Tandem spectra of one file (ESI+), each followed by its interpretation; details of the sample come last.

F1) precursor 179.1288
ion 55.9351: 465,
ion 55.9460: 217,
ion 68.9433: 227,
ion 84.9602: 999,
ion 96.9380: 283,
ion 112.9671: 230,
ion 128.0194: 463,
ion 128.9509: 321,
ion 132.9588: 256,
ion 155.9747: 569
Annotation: Composition C9H15N4+; not identified further. This scan alone may not settle the call. Some main peaks are unassigned, so the spectrum may be mixed. tR 1394 s.

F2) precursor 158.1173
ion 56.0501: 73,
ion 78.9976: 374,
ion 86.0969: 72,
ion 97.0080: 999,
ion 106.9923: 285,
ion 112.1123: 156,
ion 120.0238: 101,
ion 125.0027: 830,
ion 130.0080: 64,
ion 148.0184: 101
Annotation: Best ion formula, uncertain: C8H16NO2+. Some main peaks are unassigned, so the spectrum may be mixed. tR 1403 s.

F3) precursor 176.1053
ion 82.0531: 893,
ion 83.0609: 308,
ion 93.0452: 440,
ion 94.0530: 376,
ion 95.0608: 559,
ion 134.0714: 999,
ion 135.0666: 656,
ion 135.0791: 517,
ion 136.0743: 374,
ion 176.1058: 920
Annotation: Small ions: 134.0714 C7H8N3+, 83.0609 C4H7N2+. tR 1393 s.

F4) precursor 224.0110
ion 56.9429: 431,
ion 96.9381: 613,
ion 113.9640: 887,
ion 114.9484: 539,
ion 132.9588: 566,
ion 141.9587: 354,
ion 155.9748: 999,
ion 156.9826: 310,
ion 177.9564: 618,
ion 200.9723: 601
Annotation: Reads as inorganic or metal-containing ion. (p = 0.80). tR 1398 s.

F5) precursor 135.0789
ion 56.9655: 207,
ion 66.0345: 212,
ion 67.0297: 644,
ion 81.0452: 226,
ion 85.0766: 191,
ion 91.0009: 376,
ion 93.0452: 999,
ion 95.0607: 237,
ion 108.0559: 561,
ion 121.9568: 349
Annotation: Small ions: 108.0559 C5H6N3+, 95.0607 C5H7N2+, 93.0452 C5H5N2+, 85.0766 C4H9N2+, 81.0452 C4H5N2+, 67.0297 C3H3N2+, 66.0345 C4H4N+. tR 1394 s.

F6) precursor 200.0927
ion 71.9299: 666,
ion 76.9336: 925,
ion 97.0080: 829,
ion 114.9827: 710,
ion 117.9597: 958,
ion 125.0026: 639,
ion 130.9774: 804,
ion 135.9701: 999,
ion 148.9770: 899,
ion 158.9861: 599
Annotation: Composition C10H10N5+; not identified further. This scan alone may not settle the call. Some main peaks are unassigned, so the spectrum may be mixed. tR 1394 s.

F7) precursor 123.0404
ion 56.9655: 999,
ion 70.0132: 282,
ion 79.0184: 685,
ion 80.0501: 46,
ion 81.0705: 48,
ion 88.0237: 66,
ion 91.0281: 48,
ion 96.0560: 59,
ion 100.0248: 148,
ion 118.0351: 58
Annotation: Reads as magnesium adduct ion (MgC4H7N2O+). This scan alone may not settle the call. (p = 0.73). tR 1399 s.

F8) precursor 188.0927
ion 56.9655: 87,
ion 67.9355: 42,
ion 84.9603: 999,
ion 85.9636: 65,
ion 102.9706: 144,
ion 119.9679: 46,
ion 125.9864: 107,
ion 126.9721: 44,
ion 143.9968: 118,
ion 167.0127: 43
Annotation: Composition C9H10N5+; not identified further. This scan alone may not settle the call. Some main peaks are unassigned, so the spectrum may be mixed. tR 1395 s.

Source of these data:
Source: Arabidopsis thaliana
Acquired on: Q Exactive
Sample metadata: setting: far-red enriched light; time: 3 h after wounding; material: leaves; treatment: wounding; method: C18 reverse phase, positive ESI, Q Exactive; genotype: wild type (Col); extract: methanol-water (1:1)
Dataset: Athaliana WT mutant 0-6h positive mode
MassIVE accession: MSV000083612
